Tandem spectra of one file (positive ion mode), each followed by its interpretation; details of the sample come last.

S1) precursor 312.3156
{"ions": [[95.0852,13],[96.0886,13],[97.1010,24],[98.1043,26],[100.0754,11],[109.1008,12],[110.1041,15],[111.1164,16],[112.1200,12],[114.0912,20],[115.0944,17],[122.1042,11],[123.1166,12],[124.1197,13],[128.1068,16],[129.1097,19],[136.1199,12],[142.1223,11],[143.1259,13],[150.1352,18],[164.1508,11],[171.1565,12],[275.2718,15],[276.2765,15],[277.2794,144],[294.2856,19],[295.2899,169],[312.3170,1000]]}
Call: Neutral losses: NH3 to 295.2899, H2O + NH3 to 277.2794. Low-mass fragments fit 111.1164 C8H15+, 109.1008 C8H13+, 100.0754 C5H10NO+, 97.1010 C7H13+, 95.0852 C7H11+. tR 29.6 min.

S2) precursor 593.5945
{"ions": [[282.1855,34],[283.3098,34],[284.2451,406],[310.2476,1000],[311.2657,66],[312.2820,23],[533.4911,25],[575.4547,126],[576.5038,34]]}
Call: Tentative composition C38H77N2O2+. A better scan would help confirm this. Some main peaks are unassigned, so the spectrum may be mixed. tR 29.7 min.

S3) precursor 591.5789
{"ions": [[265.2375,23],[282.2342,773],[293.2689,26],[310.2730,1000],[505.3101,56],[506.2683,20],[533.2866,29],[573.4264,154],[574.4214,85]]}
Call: Tentative composition C38H75N2O2+. A better scan would help confirm this. tR 29.7 min.
Peak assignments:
- 310.2730 = C19H36NO2+
- 282.2342 = C21H30+•

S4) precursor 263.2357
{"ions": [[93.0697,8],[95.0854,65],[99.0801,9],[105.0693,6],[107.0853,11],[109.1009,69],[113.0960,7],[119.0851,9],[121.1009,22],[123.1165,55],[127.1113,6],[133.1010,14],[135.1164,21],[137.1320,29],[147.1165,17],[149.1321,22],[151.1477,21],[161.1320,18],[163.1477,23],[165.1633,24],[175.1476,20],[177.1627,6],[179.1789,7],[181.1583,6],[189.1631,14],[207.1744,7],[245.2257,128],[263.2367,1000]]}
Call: Probably FA 18:2, C18H32O2, as [M+H-H2O]+. tR 29.8 min.
Peak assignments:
- 263.2367 = precursor
- 245.2257 = C18H29+ loss of H2O
- 207.1744 = C14H23O+ loss of C4H8
- 189.1631 = C14H21+ loss of C4H10O
- 181.1583 = C12H21O+ loss of C6H10
- 179.1789 = C13H23+ loss of C5H8O
- 177.1627 = C13H21+ loss of C5H10O
- 175.1476 = C13H19+ loss of C5H12O
- 165.1633 = C12H21+ loss of C6H10O
- 163.1477 = C12H19+
- 161.1320 = C12H17+
- 151.1477 = C11H19+
- 149.1321 = C11H17+
- 147.1165 = C11H15+
- 137.1320 = C10H17+
- 135.1164 = C10H15+
- 133.1010 = C10H13+
- 127.1113 = C8H15O+
- 123.1165 = C9H15+
- 121.1009 = C9H13+
- 119.0851 = C9H11+
- 113.0960 = C7H13O+
- 109.1009 = C8H13+
- 107.0853 = C8H11+
- 105.0693 = C8H9+
- 99.0801 = C6H11O+
- 95.0854 = C7H11+
- 93.0697 = C7H9+

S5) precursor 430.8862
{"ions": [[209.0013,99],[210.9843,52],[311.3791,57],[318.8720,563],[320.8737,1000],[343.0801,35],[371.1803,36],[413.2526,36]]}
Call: Reads as inorganic or metal-containing ion. tR 29.8 min.

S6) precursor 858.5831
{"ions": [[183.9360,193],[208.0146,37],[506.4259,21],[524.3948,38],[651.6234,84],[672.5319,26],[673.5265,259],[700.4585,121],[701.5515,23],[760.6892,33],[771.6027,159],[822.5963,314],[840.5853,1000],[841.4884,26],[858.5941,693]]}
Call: Tentative composition C46H85NO11P+. A better scan would help confirm this. tR 29.9 min.

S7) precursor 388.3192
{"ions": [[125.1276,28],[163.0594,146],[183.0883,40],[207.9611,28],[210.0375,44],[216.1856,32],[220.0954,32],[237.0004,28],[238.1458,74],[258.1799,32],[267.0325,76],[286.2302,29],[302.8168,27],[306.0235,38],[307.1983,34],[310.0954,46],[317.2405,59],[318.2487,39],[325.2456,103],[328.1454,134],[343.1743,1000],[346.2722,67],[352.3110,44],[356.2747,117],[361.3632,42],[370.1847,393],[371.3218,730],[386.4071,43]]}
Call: Tentative composition C25H42NO2+. Some main peaks are unassigned, so the spectrum may be mixed. tR 29.9 min.

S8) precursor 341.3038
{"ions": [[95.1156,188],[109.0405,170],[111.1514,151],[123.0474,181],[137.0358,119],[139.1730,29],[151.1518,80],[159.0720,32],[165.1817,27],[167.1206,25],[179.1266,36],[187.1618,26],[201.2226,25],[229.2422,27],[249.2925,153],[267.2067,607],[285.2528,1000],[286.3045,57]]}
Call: Tentative composition C21H41O3+. A better scan would help confirm this. Some main peaks are unassigned, so the spectrum may be mixed. tR 30.1 min.

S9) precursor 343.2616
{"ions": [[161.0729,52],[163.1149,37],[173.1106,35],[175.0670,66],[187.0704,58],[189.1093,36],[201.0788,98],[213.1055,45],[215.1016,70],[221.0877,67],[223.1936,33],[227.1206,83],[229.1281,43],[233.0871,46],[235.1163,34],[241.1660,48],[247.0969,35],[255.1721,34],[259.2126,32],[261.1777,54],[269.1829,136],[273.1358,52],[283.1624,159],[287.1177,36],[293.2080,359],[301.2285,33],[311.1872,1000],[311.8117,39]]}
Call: The ion is C23H35O2+. A better scan would help confirm this. Some main peaks are unassigned, so the spectrum may be mixed. tR 30.1 min.

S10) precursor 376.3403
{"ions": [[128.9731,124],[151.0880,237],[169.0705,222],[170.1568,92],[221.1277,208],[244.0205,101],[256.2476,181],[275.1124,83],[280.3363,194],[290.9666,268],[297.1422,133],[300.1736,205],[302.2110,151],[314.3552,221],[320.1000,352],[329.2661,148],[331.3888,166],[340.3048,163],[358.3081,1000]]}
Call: Tentative composition C21H46NO4+. tR 30.2 min.

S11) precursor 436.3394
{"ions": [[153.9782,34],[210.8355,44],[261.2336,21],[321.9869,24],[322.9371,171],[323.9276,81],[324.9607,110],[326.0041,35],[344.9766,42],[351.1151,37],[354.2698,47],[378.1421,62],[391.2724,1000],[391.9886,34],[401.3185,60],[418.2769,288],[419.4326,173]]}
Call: Tentative composition C26H46NO4+. tR 30.3 min.

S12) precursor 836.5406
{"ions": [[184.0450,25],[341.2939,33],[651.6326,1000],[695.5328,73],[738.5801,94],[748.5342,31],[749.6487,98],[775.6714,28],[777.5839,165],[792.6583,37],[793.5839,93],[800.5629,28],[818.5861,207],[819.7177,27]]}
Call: The ion is C46H79NO10P+. A better scan would help confirm this. Some main peaks are unassigned, so the spectrum may be mixed. tR 30.3 min.

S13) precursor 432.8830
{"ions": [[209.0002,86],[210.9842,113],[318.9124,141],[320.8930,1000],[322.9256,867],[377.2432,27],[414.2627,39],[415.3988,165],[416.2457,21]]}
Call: Reads as inorganic or metal-containing ion. A better scan would help confirm this. tR 30.4 min.

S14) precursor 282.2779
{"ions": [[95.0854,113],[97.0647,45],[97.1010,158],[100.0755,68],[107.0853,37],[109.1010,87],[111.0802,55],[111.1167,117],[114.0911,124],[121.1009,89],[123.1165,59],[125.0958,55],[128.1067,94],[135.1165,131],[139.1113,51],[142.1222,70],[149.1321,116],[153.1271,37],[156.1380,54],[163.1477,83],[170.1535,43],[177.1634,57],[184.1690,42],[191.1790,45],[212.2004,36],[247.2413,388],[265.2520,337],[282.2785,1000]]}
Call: A weak lead: FA 18:1 amide, C18H35NO, [M+H]+. tR 30.5 min.
Peak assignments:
- 282.2785 = precursor
- 265.2520 = C18H33O+ loss of NH3
- 247.2413 = C18H31+ loss of H2O + NH3
- 212.2004 = C13H26NO+ loss of C5H10
- 184.1690 = C11H22NO+ loss of C7H14
- 170.1535 = C10H20NO+
- 156.1380 = C9H18NO+
- 153.1271 = C10H17O+
- 149.1321 = C11H17+
- 142.1222 = C8H16NO+
- 139.1113 = C9H15O+
- 135.1165 = C10H15+
- 128.1067 = C7H14NO+
- 125.0958 = C8H13O+
- 123.1165 = C9H15+
- 121.1009 = C9H13+
- 114.0911 = C6H12NO+
- 111.1167 = C8H15+
- 111.0802 = C7H11O+
- 109.1010 = C8H13+
- 107.0853 = C8H11+
- 100.0755 = C5H10NO+
- 97.1010 = C7H13+
- 97.0647 = C6H9O+
- 95.0854 = C7H11+

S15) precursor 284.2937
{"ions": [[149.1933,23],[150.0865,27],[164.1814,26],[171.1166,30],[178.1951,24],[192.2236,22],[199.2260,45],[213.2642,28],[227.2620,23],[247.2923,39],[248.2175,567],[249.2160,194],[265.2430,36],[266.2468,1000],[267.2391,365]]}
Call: Tentative composition C18H38NO+. Some main peaks are unassigned, so the spectrum may be mixed. tR 30.5 min.

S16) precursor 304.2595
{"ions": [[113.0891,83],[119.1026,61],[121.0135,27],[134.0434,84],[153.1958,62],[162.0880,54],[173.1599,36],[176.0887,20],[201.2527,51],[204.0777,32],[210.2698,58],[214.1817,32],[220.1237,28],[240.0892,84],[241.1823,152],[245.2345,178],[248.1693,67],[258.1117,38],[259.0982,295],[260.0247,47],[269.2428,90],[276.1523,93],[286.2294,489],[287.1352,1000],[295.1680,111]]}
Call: The ion is C18H35NNaO+. Another ion of the same compound would help confirm this. tR 30.7 min.

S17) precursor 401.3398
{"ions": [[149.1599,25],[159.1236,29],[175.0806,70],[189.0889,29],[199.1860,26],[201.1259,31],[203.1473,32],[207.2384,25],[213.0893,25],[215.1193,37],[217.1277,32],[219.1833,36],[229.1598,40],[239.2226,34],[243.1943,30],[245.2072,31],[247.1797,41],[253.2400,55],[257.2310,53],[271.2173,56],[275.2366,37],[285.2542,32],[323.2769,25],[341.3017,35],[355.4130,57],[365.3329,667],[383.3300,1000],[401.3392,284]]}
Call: Ion C27H45O2+, likely [M+H]+ of C27H44O2; structure open. Likely class: Steroids and steroid derivatives. tR 30.7 min.
Peak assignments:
- 401.3392 = precursor
- 383.3300 = C27H43O+ loss of H2O
Possible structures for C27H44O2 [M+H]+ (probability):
- CC(C)CCCC(C)C1CCC2C3=C(CCC21C)C1(C)CCC(O)CC1CC3=O (0.14)
- CC(C)CCCC(C)C1CCC2=C3C(=O)CC4CC(O)CCC4(C)C3CCC21C (0.10)
- cholesta-5,7-dien-3beta,4beta-diol, CC(C)CCCC(C)C1CCC2C3=CC=C4C(O)C(O)CCC4(C)C3CCC21C (0.09)
- Colestolone, CC(C)CCCC(C)C1CC(=O)C2=C3CCC4CC(O)CCC4(C)C3CCC21C (0.08)
- CC(C)CCCC(C)C1CCC2C3=C(C(=O)CC21C)C1(C)CCC(O)CC1CC3 (0.06)
- something else (0.53)

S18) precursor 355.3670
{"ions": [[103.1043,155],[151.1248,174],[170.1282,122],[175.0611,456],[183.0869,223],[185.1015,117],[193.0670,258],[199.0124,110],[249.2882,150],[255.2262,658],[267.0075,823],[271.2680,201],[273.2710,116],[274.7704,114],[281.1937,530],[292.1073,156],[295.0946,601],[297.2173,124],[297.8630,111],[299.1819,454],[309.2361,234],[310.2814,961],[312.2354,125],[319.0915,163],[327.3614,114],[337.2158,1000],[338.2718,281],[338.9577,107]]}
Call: Reads as siloxane background ion. A better scan would help confirm this. tR 30.7 min.

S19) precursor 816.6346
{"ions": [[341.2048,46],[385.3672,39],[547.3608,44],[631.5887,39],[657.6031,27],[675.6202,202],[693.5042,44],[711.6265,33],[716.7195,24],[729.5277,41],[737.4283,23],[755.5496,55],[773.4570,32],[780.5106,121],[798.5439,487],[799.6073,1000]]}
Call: Tentative composition C42H90NO13+. A better scan would help confirm this. tR 30.8 min.

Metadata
Species: Mus musculus
MS platform: LTQ Orbitrap Velos
Sample metadata: treatment: West Nile virus E218A mutant; material: brain cortex; strain: C57BL/6J; extract: MPLEx chloroform/methanol, lipid phase; method: LC-MS/MS lipidomics, positive mode, C18 150 mm; time: 2 days
Dataset: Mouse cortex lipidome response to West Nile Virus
